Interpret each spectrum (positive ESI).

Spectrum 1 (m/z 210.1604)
210.1609 : 1000 precursor
97.0764 : 108 C5H9N2+
123.0917 : 85 C7H11N2+ (loss of C4H9NO)
139.1227 : 79 C8H15N2+ (loss of C3H5NO)
183.1133 : 77
151.1231 : 75 C9H15N2+ (loss of C2H5NO)
138.1020 : 75 C7H12N3+ (loss of C4H8O)
111.0921 : 74 C6H11N2+ (loss of C5H9NO)
186.9678 : 72
109.0763 : 67 C6H9N2+
165.1019 : 63 C9H13N2O+ (loss of C2H7N)
98.0606 : 62 C5H8NO+
83.0610 : 59 C4H7N2+
192.1502 : 57 C11H18N3+ (loss of H2O)
151.0865 : 55 C8H11N2O+ (loss of C3H9N)
124.0869 : 53 C6H10N3+ (loss of C5H10O)
193.1335 : 53 C11H17N2O+ (loss of NH3)
136.1122 : 52 C9H14N+ (loss of C2H6N2O)
95.0610 : 49 C5H7N2+
125.1069 : 48 C7H13N2+ (loss of C4H7NO)
192.1144 : 46
86.0606 : 45 C4H8NO+
110.0716 : 44 C5H8N3+
167.1169 : 43
96.0816 : 43 C6H10N+
85.0768 : 42 C4H9N2+
139.0871 : 40 C7H11N2O+ (loss of C4H9N)
112.0868 : 40 C5H10N3+ (loss of C6H10O)
127.0865 : 40 C6H11N2O+ (loss of C5H9N)
83.0854 : 39 C6H11+
136.0872 : 38 C7H10N3+ (loss of C4H10O)
140.1069 : 37 C8H14NO+ (loss of C3H6N2)
137.1073 : 37 C8H13N2+ (loss of C3H7NO)
180.1113 : 36
107.0862 : 36 C8H11+
90.9482 : 36
Call: C11H20N3O+; most likely C11H19N3O as [M+H]+. No structure assigned. This scan alone may not settle the call. Confidence 0.77. Retention time: 0.5 min.

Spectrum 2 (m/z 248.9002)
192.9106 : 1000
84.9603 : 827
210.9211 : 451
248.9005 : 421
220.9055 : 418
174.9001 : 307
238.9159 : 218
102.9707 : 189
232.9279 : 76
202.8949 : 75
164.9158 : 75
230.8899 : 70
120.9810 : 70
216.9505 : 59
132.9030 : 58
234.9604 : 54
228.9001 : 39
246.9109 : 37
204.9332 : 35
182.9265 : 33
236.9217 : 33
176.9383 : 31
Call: Reads as inorganic or metal-containing ion. Confidence 0.80. Retention time: 0.5 min.

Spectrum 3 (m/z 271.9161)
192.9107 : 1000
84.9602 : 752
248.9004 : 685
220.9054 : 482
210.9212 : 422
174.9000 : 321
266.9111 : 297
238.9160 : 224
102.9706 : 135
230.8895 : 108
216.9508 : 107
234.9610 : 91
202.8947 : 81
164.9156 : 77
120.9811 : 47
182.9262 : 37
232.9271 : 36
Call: Reads as inorganic or metal-containing ion. Confidence 0.80. Retention time: 0.5 min.

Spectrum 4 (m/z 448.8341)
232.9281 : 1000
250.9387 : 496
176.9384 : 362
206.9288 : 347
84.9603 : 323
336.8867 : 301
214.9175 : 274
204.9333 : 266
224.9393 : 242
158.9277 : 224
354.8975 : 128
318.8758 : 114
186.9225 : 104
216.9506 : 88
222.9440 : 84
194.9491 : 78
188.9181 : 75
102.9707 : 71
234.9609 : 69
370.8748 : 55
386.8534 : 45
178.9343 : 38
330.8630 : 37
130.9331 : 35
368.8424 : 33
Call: Reads as inorganic or metal-containing ion. Confidence 0.80. Retention time: 0.5 min.

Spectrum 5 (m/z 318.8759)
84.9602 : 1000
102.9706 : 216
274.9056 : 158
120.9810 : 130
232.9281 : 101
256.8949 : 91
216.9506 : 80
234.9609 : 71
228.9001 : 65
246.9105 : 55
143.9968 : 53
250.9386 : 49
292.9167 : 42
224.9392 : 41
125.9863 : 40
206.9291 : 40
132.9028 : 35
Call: Reads as inorganic or metal-containing ion. Confidence 0.80. Retention time: 0.5 min.

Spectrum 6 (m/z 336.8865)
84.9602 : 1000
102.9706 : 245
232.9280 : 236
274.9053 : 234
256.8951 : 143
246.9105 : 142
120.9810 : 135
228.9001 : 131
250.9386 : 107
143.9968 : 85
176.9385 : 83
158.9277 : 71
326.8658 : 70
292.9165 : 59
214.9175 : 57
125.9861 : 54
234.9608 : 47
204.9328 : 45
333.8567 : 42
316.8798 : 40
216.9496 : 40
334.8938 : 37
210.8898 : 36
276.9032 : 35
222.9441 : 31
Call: Reads as inorganic or metal-containing ion. Confidence 0.80. Retention time: 0.5 min.

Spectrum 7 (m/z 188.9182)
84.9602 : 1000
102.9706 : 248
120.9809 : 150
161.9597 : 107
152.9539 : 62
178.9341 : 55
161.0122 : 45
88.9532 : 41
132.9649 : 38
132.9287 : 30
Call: Reads as inorganic or metal-containing ion. Confidence 0.80. Retention time: 0.6 min.

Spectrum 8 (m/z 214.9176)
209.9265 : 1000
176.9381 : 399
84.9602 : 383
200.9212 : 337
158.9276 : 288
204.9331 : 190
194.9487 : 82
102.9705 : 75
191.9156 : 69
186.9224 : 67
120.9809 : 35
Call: Reads as inorganic or metal-containing ion. Confidence 0.80. Retention time: 0.6 min.

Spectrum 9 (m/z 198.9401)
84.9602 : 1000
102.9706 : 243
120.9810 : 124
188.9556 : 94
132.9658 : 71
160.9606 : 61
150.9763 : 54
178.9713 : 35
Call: Reads as inorganic or metal-containing ion. Confidence 0.80. Retention time: 0.6 min.

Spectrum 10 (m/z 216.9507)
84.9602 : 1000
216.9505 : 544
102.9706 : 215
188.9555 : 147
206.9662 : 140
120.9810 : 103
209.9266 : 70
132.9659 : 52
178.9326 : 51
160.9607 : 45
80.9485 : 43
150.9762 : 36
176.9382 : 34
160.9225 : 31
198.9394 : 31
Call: Reads as inorganic or metal-containing ion. Confidence 0.80. Retention time: 0.6 min.

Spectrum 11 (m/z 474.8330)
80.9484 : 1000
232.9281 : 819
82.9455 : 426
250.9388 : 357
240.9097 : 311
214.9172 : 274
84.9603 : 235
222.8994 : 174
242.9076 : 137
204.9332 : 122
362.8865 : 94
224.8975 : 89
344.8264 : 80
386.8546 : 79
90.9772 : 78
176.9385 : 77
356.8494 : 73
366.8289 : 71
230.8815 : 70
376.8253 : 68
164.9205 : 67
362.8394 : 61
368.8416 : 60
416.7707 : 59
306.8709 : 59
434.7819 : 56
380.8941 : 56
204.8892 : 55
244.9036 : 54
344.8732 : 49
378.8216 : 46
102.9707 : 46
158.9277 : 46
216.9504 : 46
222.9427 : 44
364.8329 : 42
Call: Reads as inorganic or metal-containing ion. Confidence 0.80. Retention time: 0.6 min.

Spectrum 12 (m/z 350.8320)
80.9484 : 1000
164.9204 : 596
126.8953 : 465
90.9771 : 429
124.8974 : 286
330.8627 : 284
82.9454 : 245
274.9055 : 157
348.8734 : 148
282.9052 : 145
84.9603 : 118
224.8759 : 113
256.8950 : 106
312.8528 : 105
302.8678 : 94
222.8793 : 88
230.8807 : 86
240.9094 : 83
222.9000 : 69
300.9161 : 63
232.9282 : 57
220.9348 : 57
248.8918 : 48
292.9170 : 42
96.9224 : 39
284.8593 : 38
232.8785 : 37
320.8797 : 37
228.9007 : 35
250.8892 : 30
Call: Reads as inorganic or metal-containing ion. Confidence 0.80. Retention time: 0.6 min.

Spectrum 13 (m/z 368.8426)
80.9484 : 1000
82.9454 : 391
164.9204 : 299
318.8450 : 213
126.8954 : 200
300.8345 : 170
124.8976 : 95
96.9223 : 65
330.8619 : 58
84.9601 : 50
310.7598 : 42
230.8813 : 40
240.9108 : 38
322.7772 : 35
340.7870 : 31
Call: Reads as inorganic or metal-containing ion. Confidence 0.65. Retention time: 0.6 min.

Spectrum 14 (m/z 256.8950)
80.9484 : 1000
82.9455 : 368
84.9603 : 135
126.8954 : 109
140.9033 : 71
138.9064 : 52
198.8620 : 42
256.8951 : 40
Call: Reads as inorganic or metal-containing ion. Confidence 0.80. Retention time: 0.6 min.

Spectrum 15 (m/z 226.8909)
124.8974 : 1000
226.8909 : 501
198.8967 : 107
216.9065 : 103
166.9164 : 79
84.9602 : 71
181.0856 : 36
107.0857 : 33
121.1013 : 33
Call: Reads as inorganic or metal-containing ion. Confidence 0.80. Retention time: 0.6 min.

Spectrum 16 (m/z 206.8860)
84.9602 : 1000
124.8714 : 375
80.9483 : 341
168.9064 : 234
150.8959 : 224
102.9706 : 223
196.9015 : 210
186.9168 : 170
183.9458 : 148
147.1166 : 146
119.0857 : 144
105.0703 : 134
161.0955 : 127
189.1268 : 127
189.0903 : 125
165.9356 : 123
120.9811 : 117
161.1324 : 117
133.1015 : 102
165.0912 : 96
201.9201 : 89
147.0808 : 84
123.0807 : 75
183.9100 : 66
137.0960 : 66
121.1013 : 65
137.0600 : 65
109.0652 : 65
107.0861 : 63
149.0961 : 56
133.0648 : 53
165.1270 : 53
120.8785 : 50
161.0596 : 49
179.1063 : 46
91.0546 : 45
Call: Reads as inorganic or metal-containing ion. Confidence 0.80. Retention time: 0.6 min.

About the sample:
Source given for the study: environmental samples
Mass spectrometer: Q Exactive
Preparation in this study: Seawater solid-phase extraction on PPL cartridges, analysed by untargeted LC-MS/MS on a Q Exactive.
Material: coastal sea water DOM
Extract: PPL solid-phase extraction
Study: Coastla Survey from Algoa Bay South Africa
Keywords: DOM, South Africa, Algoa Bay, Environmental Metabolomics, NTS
